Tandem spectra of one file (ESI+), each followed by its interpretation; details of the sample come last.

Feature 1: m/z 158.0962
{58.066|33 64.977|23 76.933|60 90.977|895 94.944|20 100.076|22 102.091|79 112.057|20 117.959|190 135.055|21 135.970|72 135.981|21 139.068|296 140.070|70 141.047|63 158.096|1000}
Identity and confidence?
Likely inorganic or metal-containing ion. This scan alone may not settle the call. Eluted at 11.8 min.

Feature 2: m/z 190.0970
{107.060|82 [C6H7N2+ (C4H5NO lost)] 148.087|209 [C8H10N3+ (C2H2O lost)] 149.071|36 [C8H9N2O+ (C2H3N lost)] 149.081|118 163.086|20 [C9H11N2O+ (HCN lost)] 163.100|19 172.086|36 [C10H10N3+ (H2O lost)] 174.077|39 190.096|1000 [C10H12N3O+ (precursor)]}
What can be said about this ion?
Likely formula C10H11N3O ([M+H]+, ion C10H12N3O+). Eluted at 11.7 min.
Chance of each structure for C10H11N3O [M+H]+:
- Cc1cc(C)n2c(=O)cc(C)nc2n1 (in silico) (10%)
- not listed (90%)

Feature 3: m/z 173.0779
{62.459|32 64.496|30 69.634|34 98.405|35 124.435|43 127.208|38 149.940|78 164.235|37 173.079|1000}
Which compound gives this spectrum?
Likely inorganic or metal-containing ion. This scan alone may not settle the call. Eluted at 11.7 min.

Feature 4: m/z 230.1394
{58.065|20 [C3H8N+] 58.981|29 74.029|22 83.910|27 85.982|24 148.087|286 [C8H10N3+ (C4H6N2 lost)] 189.113|50 [C10H13N4+ (C2H3N lost)] 211.126|174 212.129|28 230.140|1000 [C12H16N5+ (precursor)]}
What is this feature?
Likely formula C12H15N5 ([M+H]+, ion C12H16N5+). This scan alone may not settle the call. Eluted at 11.7 min.

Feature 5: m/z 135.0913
{67.054|11 [C5H7+ (C3H4N2 lost)] 81.044|8 [C4H5N2+ (C4H6 lost)] 91.054|14 [C7H7+ (CH4N2 lost)] 93.045|15 [C5H5N2+ (C3H6 lost)] 93.070|48 [C7H9+ (CH2N2 lost)] 94.040|8 94.065|69 [C6H8N+ (C2H3N lost)] 94.900|8 95.060|13 [C5H7N2+ (C3H4 lost)] 105.070|8 107.060|28 [C6H7N2+ (C2H4 lost)] 107.085|89 108.055|48 108.080|35 [C7H10N+ (HCN lost)] 109.076|17 [C6H9N2+ (C2H2 lost)] 110.060|43 119.085|14 135.091|1000 [C8H11N2+ (precursor)]}
Identity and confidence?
Ion formula C8H11N2+; adduct and structure open. Eluted at 11.7 min.

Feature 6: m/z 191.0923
{66.034|33 [C4H4N+] 71.963|25 73.079|26 79.102|27 107.060|119 [C6H7N2+ (C3H4N2O lost)] 110.070|31 [C5H8N3+ (C4H3NO lost)] 125.071|131 [C6H9N2O+ (C3H2N2 lost)] 140.146|37 147.091|58 148.087|192 [C8H10N3+ (HNCO lost)] 149.071|63 [C8H9N2O+ (CH2N2 lost)] 149.082|97 [C7H9N4+ (C2H2O lost)] 149.107|37 150.066|55 [C7H8N3O+ (C2H3N lost)] 150.102|59 172.072|31 172.087|53 191.093|1000 [C9H11N4O+ (precursor)]}
Annotation?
Likely formula C9H10N4O ([M+H]+, ion C9H11N4O+). Eluted at 11.7 min.

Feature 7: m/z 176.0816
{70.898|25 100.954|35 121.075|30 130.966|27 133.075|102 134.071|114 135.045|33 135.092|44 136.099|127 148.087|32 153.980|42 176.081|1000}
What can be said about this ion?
Ion formula C9H10N3O+; adduct and structure open. This scan alone may not settle the call. Eluted at 11.7 min.

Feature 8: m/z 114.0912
{51.998|16 69.045|102 70.065|18 [C4H8N+ (C2H4O lost)] 72.081|25 [C4H10N+ (C2H2O lost)] 74.060|26 [C3H8NO+ (C3H4 lost)] 79.054|49 [C6H7+ (H2O + NH3 lost)] 96.081|42 [C6H10N+ (H2O lost)] 97.065|20 [C6H9O+ (NH3 lost)] 114.091|1000 [C6H12NO+ (precursor)]}
What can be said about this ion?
Likely formula C6H11NO ([M+H]+, ion C6H12NO+). Eluted at 11.7 min.
Chance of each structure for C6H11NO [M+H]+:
- Caprolactam, OC1=NCCCCC1 (37%)
- not listed (63%)

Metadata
Species: Homo sapiens
Acquired on: Q Exactive
This injection: material: blood plasma; time: Visit2; extract: methanol-water (4:1); clinical group: sleep deprivation; sampling clock time: 11:15; method: C18 positive mode Q Exactive
Title: ONR Primary - Human-Plasma
Accession: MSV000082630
